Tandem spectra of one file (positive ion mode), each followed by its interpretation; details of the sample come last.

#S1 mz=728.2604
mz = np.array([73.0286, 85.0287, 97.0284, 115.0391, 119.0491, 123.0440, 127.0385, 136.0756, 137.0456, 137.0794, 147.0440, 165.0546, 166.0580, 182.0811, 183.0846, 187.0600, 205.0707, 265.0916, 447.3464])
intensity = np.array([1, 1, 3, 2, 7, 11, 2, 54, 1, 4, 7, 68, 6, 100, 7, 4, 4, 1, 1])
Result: No confident match or formula. It comes off at 0.4 min.

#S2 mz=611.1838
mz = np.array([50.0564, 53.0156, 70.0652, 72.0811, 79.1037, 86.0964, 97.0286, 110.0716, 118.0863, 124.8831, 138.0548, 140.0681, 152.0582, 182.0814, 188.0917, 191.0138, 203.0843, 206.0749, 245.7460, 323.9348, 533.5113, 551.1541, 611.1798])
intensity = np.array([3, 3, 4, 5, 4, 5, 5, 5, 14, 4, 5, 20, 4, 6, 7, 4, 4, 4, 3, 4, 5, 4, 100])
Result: Small ions: 118.0863 C5H12NO2+, 97.0286 C5H5O2+, 86.0964 C5H12N+, 72.0811 C4H10N+, 70.0652 C4H8N+. Possible markers: 86.0964 (leucine or isoleucine immonium), 70.0652 (proline immonium). It comes off at 0.4 min.

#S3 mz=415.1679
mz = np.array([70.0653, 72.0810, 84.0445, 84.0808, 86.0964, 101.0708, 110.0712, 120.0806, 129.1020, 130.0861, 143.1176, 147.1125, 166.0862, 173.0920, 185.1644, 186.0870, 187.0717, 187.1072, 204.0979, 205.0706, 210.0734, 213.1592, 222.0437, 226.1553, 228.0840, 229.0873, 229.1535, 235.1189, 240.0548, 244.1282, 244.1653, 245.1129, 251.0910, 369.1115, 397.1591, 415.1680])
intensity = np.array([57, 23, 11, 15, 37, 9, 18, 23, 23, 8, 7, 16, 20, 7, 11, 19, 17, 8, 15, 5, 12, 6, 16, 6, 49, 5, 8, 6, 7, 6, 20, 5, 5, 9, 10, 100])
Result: Ion formula probably C16H28N2NaO9+. This ion alone may not settle the call. Confidence 0.67. It comes off at 0.5 min.
Fragment ions: 70.0653: C4H8N+ | 72.0810: C4H10N+ | 84.0445: C4H6NO+ | 84.0808: C5H10N+ | 86.0964: C5H12N+ | 101.0708: C4H9N2O+ | 120.0806: C8H10N+ | 129.1020: C6H13N2O+ | 130.0861: C6H12NO2+ | 143.1176: C7H15N2O+ | 147.1125: C6H15N2O2+ | 166.0862: C9H12NO2+ | 173.0920: C7H13N2O3+ | 185.1644: C10H21N2O+ | 187.1072: C8H15N2O3+ | 205.0706: C8H13O6+ | 210.0734: C8H13NNaO4+ | 213.1592: C11H21N2O2+ | 226.1553: C14H21NNa+ | 228.0840: C8H15NNaO5+ | 229.1535: C11H21N2O3+ | 245.1129: C10H17N2O5+ | 251.0910: C13H15O5+ | 397.1591: C16H26N2NaO8+ (H2O lost) | 415.1680: precursor

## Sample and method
Sample origin: Mus musculus
Instrument: Q Exactive
Strain: C57BL/6N
Method: C18 UHPLC, Q Exactive, positive mode
Material: feces
Dataset: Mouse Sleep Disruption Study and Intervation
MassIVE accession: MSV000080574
